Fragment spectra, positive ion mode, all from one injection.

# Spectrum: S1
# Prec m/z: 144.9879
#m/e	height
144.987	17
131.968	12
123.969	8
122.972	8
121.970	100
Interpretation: Likely inorganic or metal-containing ion. Eluted at 551 s.

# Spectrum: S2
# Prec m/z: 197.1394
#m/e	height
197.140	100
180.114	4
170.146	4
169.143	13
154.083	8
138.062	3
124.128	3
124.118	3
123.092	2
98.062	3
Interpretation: Precursor loses NH3 to 180.114, CO to 169.143. Low-mass fragments fit 123.092 C7H11N2+. Formula: undetermined. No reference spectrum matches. Eluted at 538 s.

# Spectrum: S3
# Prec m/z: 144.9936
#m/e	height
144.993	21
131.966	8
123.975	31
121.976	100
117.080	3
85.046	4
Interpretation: Likely inorganic or metal-containing ion. Eluted at 518 s.

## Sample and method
Organism or sample type: Citrobacter freundii
Mass spectrometer: maXis 4G
Study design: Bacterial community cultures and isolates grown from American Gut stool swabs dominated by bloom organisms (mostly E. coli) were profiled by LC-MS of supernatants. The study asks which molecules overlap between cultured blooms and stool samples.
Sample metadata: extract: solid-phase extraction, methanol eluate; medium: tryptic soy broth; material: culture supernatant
Study: AMG Bloom Attack
Tags: bacteria, cultures, bloom
MassIVE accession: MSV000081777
